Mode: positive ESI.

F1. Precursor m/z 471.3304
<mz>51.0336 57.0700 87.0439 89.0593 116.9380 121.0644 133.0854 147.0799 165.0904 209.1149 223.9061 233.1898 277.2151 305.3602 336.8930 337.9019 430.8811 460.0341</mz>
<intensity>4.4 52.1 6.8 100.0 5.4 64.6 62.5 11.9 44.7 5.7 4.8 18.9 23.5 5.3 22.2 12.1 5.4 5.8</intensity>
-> Tentatively CC(C)(C)CC(C)(C)c1ccc(OCCOCCOCCOCCOCCOCCO)cc1 or a related isomer (C26H46O7, [M+H]+). Likely class: Benzene and substituted derivatives. Estimated probability 0.53. tR 32.4 min.
Peak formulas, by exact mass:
- 57.0700 C4H9+
- 87.0439 C4H7O2+
- 121.0644 C8H9O+
- 147.0799 C10H11O+
- 165.0904 C10H13O2+
- 233.1898 C16H25O+
- 277.2151 C18H29O2+
Candidates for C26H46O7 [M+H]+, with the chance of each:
- CC(C)(C)CC(C)(C)c1ccc(OCCOCCOCCOCCOCCOCCO)cc1: 0.45
- other: 0.55

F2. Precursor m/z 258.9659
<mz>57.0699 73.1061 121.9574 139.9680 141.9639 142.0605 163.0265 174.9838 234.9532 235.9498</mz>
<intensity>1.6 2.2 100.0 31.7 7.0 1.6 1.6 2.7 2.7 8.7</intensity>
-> Likely inorganic or metal-containing ion. Estimated probability 0.80. tR 31.7 min.

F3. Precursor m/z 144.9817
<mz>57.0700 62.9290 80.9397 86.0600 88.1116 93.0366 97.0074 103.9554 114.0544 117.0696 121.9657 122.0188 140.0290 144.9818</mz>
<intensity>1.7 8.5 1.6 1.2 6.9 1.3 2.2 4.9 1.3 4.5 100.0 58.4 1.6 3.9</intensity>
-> Likely inorganic or metal-containing ion. Estimated probability 0.80. tR 32.4 min.

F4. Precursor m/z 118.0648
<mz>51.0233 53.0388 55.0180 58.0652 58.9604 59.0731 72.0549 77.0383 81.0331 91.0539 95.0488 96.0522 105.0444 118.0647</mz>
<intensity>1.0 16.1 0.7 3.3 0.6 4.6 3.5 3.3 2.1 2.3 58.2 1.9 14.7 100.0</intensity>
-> Tentative composition C8H8N+. tR 32.0 min.

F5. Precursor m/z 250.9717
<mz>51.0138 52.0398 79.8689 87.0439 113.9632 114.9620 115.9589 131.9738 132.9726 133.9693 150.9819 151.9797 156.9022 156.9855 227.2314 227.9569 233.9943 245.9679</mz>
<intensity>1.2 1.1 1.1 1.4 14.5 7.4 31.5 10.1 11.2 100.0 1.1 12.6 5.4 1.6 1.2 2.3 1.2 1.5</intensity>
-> Likely inorganic or metal-containing ion. Estimated probability 0.80. tR 31.8 min.

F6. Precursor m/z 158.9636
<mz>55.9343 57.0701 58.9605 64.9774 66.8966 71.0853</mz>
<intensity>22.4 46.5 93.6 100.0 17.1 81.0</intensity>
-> No confident formula. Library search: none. tR 32.2 min.

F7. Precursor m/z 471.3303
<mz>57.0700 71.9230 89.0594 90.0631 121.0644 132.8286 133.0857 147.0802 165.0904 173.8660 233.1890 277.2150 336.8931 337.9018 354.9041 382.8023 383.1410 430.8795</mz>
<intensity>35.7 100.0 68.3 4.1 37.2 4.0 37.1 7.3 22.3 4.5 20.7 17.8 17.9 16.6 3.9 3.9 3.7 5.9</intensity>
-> Ion formula C26H47O7+; adduct and structure open. Likely class: Benzene and substituted derivatives. Estimated probability 0.99. tR 31.7 min.
Peak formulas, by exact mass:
- 57.0700 C4H9+
- 121.0644 C8H9O+
- 147.0802 C10H11O+
- 165.0904 C10H13O2+
- 233.1890 C16H25O+
- 277.2150 C18H29O2+

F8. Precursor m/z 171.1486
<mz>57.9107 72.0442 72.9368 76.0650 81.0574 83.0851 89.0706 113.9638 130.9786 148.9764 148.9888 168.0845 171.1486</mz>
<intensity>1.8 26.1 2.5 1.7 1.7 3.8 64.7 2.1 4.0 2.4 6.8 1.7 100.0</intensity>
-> Likely formula C9H18N2O ([M+H]+, ion C9H19N2O+). Estimated probability 0.88. tR 32.1 min.
Peak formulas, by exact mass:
- 72.0442 C3H6NO+ (loss of C6H13N)
- 83.0851 C6H11+ (loss of C3H8N2O)
- 89.0706 C3H9N2O+ (loss of C6H10)
- 171.1486 C9H19N2O+ precursor
Candidates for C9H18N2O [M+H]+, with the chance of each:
- 3-Cyclohexyl-1,1-dimethylurea, CN(C)C(=O)NC1CCCCC1: 0.14
- other: 0.86

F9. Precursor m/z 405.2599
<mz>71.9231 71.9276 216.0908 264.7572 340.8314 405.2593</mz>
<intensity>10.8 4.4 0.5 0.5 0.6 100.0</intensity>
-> Ion formula C22H38NaO5+; adduct and structure open. This ion alone may not settle the call. tR 31.8 min.

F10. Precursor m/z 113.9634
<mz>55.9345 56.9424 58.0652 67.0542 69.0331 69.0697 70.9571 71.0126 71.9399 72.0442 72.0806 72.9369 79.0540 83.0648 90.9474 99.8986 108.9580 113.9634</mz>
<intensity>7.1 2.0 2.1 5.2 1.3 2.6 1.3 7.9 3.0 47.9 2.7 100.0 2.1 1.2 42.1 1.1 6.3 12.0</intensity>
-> Likely inorganic or metal-containing ion. Estimated probability 0.80. tR 31.9 min.

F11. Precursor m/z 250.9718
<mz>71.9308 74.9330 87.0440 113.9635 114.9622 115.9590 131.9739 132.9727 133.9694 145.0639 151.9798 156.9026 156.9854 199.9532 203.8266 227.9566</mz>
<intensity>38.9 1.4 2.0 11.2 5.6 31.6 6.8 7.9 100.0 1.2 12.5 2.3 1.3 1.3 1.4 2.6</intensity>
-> Likely inorganic or metal-containing ion. Estimated probability 0.80. tR 32.3 min.

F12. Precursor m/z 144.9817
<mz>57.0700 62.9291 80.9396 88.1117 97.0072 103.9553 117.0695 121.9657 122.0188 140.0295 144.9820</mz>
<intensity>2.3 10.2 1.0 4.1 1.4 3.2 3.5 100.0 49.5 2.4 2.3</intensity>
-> Likely inorganic or metal-containing ion. Estimated probability 0.80. tR 31.8 min.

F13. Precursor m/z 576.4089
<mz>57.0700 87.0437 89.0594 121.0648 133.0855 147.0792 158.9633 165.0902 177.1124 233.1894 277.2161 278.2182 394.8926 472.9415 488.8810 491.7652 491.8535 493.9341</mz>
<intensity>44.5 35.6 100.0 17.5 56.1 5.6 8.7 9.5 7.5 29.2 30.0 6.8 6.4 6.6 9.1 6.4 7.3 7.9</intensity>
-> Tentatively Anapoe-X-114, CC(C)(C)CC(C)(C)c1ccc(OCCOCCOCCOCCOCCOCCOCCOCCO)cc1 or a related isomer (C30H54O9, [M+NH4]+). Estimated probability 0.52. tR 31.6 min.
Peak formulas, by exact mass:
- 57.0700 C4H9+
- 87.0437 C4H7O2+
- 89.0594 C4H9O2+
- 121.0648 C8H9O+
- 133.0855 C6H13O3+
- 147.0792 C10H11O+
- 165.0902 C10H13O2+
- 177.1124 C8H17O4+
- 233.1894 C16H25O+
- 277.2161 C18H29O2+
Candidates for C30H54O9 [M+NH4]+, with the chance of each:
- Anapoe-X-114, CC(C)(C)CC(C)(C)c1ccc(OCCOCCOCCOCCOCCOCCOCCOCCO)cc1: 0.32
- CCCCCCCCc1ccc(OCCOCCOCCOCCOCCOCCOCCOCCO)cc1: 0.11
- other: 0.57

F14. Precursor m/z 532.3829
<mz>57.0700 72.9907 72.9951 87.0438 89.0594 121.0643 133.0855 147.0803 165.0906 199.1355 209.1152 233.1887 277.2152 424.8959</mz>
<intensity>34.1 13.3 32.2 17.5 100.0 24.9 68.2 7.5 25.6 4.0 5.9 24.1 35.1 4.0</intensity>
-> [M+NH4]+ of C28H50O8, probably CC(C)(C)CC(C)(C)c1ccc(OCCOCCOCCOCCOCCOCCOCCO)cc1. Estimated probability 0.77. tR 32.0 min.
Peak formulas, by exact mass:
- 57.0700 C4H9+ (piece *C(C)(C)C)
- 87.0438 C4H7O2+
- 121.0643 C8H9O+
- 147.0803 C10H11O+
- 165.0906 C10H13O2+
- 233.1887 C16H25O+ (piece *CCOc1ccc(C(C)(C)CC(C)(C)C)cc1)
- 277.2152 C18H29O2+ (piece *CCOCCOc1ccc(C(C)(C)CC(C)(C)C)cc1)
Candidates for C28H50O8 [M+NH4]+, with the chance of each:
- CC(C)(C)CC(C)(C)c1ccc(OCCOCCOCCOCCOCCOCCOCCO)cc1: 0.77
- other: 0.23

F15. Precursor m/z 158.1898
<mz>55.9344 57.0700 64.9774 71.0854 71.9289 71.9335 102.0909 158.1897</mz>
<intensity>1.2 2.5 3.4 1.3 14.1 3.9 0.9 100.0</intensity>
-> Tentative composition C10H24N+. tR 31.8 min.

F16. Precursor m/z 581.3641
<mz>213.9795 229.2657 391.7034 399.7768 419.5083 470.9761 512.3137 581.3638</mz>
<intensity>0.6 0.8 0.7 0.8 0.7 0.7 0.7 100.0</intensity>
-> Ion formula C30H54NaO9+; adduct and structure open. This ion alone may not settle the call. tR 32.3 min.

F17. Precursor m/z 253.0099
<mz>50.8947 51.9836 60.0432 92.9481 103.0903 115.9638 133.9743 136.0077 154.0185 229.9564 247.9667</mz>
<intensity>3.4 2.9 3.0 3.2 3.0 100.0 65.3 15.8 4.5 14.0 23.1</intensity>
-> Likely inorganic or metal-containing ion. Estimated probability 0.80. tR 32.4 min.

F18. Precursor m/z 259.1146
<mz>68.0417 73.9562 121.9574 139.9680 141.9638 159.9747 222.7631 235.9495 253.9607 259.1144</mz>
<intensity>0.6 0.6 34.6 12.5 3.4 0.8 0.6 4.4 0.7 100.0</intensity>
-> Likely inorganic or metal-containing ion. Estimated probability 0.80. tR 32.3 min.

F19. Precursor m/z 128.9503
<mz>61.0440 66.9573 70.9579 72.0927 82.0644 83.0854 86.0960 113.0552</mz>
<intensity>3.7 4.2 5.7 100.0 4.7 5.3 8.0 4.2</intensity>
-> No confident formula. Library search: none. tR 32.4 min.

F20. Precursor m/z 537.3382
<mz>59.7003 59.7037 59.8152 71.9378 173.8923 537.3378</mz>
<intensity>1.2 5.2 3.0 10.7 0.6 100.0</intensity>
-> Ion formula C28H50NaO8+; adduct and structure open. This ion alone may not settle the call. tR 32.3 min.

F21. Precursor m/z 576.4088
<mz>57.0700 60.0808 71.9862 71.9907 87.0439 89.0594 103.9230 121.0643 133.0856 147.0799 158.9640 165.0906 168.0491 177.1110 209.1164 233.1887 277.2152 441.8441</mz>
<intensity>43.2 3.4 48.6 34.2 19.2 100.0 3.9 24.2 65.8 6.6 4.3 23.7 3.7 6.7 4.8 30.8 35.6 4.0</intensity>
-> Tentatively Anapoe-X-114, CC(C)(C)CC(C)(C)c1ccc(OCCOCCOCCOCCOCCOCCOCCOCCO)cc1 or a related isomer (C30H54O9, [M+NH4]+). Estimated probability 0.52. tR 32.4 min.
Peak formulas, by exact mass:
- 57.0700 C4H9+
- 87.0439 C4H7O2+
- 89.0594 C4H9O2+
- 121.0643 C8H9O+
- 133.0856 C6H13O3+
- 147.0799 C10H11O+
- 165.0906 C10H13O2+
- 177.1110 C8H17O4+
- 209.1164 C12H17O3+
- 233.1887 C16H25O+
- 277.2152 C18H29O2+
Candidates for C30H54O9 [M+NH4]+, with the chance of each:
- Anapoe-X-114, CC(C)(C)CC(C)(C)c1ccc(OCCOCCOCCOCCOCCOCCOCCOCCO)cc1: 0.31
- CCCCCCCCc1ccc(OCCOCCOCCOCCOCCOCCOCCOCCO)cc1: 0.11
- other: 0.58

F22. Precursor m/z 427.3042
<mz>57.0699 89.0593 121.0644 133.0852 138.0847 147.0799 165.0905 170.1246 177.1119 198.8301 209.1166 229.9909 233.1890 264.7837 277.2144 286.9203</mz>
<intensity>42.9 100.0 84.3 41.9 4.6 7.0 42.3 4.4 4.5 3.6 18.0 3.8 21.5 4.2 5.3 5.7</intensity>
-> Tentatively CC(C)(C)CC(C)(C)c1ccc(OCCOCCOCCOCCOCCO)cc1 or a related isomer (C24H42O6, [M+H]+). Likely class: Benzene and substituted derivatives. Estimated probability 0.52. tR 31.8 min.
Peak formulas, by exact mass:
- 57.0699 C4H9+
- 121.0644 C8H9O+
- 147.0799 C10H11O+
- 165.0905 C10H13O2+
- 209.1166 C12H17O3+
- 233.1890 C16H25O+
- 277.2144 C18H29O2+
Candidates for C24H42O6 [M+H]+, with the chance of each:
- CC(C)(C)CC(C)(C)c1ccc(OCCOCCOCCOCCOCCO)cc1: 0.39
- other: 0.61

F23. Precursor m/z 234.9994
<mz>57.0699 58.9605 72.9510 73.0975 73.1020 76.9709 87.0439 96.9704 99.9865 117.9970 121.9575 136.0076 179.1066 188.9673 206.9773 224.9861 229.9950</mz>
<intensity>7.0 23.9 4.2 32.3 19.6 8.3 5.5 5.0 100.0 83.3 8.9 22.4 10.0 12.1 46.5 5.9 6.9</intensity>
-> Likely inorganic or metal-containing ion. Estimated probability 0.80. tR 31.8 min.

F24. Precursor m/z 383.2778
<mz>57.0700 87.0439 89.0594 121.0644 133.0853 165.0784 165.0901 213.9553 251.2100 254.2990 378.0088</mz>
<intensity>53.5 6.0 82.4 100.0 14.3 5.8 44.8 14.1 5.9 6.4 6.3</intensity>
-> Tentatively Triton X-45(n=4), CC(C)(C)CC(C)(C)c1ccc(OCCOCCOCCOCCO)cc1 or a related isomer (C22H38O5, [M+H]+). Likely class: Benzene and substituted derivatives. Estimated probability 0.52. tR 31.8 min.
Peak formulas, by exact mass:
- 57.0700 C4H9+
- 87.0439 C4H7O2+
- 121.0644 C8H9O+
- 165.0901 C10H13O2+
Candidates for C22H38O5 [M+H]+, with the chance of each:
- Triton X-45(n=4), CC(C)(C)CC(C)(C)c1ccc(OCCOCCOCCOCCO)cc1: 0.43
- other: 0.57

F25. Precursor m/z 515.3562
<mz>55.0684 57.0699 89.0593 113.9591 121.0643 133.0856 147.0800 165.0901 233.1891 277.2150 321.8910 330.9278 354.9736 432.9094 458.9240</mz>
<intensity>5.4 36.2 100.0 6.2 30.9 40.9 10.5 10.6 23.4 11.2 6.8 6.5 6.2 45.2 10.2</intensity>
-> Tentatively CC(C)(C)CC(C)(C)c1ccc(OCCOCCOCCOCCOCCOCCOCCO)cc1 (C28H50O8, [M+H]+). Estimated probability 0.69. tR 32.4 min.
Peak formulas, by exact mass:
- 57.0699 C4H9+
- 121.0643 C8H9O+
- 147.0800 C10H11O+
- 165.0901 C10H13O2+
- 233.1891 C16H25O+
- 277.2150 C18H29O2+
Candidates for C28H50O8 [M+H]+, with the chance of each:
- CC(C)(C)CC(C)(C)c1ccc(OCCOCCOCCOCCOCCOCCOCCO)cc1: 0.69
- other: 0.31

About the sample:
Source: Staphylococcus aureus
Instrument: Q Exactive Plus
Material: purified lipoprotein Lpl1 tryptic digest
Extract: trypsin digest in MeOH/H2O 1:1
Strain: SA113
Title: Staphylococcus aureus lipopeptides
